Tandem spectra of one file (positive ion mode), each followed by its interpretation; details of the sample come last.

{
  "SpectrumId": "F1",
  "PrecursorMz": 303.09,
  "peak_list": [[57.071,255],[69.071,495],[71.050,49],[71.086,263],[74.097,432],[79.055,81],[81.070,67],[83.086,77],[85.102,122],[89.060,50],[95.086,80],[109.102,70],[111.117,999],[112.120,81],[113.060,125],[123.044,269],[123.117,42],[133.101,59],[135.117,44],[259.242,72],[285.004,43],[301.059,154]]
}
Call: Fragments with one fitting formula: 111.117 C8H15+, 74.097 C4H12N+, 69.071 C5H9+. No confident formula. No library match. RT = 622 s

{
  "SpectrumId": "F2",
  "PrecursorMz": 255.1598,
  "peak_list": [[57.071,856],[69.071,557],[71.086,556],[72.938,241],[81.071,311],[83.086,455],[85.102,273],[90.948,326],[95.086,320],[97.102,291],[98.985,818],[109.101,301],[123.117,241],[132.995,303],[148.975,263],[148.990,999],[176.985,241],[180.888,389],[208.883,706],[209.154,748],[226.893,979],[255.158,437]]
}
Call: Fragments with one fitting formula: 71.086 C5H11+, 69.071 C5H9+, 57.071 C4H9+. No confident formula. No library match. RT = 623 s

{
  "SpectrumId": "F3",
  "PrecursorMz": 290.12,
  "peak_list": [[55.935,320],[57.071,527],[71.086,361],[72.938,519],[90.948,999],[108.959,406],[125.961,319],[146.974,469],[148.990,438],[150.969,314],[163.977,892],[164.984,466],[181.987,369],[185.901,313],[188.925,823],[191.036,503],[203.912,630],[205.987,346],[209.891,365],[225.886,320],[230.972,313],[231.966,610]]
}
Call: Fragments with one fitting formula: 71.086 C5H11+, 57.071 C4H9+. No confident formula. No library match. RT = 623 s

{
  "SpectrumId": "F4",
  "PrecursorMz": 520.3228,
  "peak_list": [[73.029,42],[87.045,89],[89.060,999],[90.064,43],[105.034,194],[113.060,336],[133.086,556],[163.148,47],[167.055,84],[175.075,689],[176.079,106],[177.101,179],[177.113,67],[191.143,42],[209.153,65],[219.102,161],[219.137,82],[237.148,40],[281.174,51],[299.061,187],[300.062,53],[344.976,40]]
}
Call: Fragments with one fitting formula: 113.060 C6H9O2+, 89.060 C4H9O2+, 87.045 C4H7O2+. Commonly read as 89.060 (polyethylene glycol unit), though other structures fit. No confident formula. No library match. RT = 624 s

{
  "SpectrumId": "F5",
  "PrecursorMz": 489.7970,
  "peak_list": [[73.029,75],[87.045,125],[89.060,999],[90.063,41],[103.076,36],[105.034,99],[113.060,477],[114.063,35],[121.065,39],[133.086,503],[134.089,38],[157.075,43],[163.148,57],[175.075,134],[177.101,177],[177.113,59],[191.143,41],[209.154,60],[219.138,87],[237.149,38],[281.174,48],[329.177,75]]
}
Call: Fragments with one fitting formula: 113.060 C6H9O2+, 89.060 C4H9O2+, 87.045 C4H7O2+. Commonly read as 89.060 (polyethylene glycol unit), though other structures fit. No confident formula. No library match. RT = 625 s

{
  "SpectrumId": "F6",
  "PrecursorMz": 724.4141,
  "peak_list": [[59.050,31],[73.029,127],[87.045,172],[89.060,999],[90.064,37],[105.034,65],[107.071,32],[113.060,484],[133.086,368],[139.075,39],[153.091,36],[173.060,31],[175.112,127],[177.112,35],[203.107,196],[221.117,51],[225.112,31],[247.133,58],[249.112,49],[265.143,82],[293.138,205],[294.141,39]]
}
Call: Fragments with one fitting formula: 113.060 C6H9O2+, 89.060 C4H9O2+, 87.045 C4H7O2+. Commonly read as 89.060 (polyethylene glycol unit), though other structures fit. No confident formula. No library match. RT = 625 s

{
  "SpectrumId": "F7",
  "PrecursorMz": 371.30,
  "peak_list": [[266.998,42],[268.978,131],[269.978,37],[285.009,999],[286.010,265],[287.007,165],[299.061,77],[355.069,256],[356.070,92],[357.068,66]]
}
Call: Reads as siloxane background ion. Estimated probability 0.95. RT = 626 s

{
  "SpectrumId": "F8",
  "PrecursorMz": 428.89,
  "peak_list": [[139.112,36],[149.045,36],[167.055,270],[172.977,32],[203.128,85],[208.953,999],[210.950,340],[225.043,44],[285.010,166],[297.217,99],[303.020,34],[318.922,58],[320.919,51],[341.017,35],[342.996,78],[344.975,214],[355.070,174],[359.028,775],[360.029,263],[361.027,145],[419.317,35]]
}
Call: Reads as metal adduct ion. Estimated probability 0.80. RT = 627 s

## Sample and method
Species: Theonella swinhoei
Acquired on: Q Exactive
Preparation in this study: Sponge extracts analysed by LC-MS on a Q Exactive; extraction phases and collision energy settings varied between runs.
Study: Theonella swinhoei (white chemotype)
Accession: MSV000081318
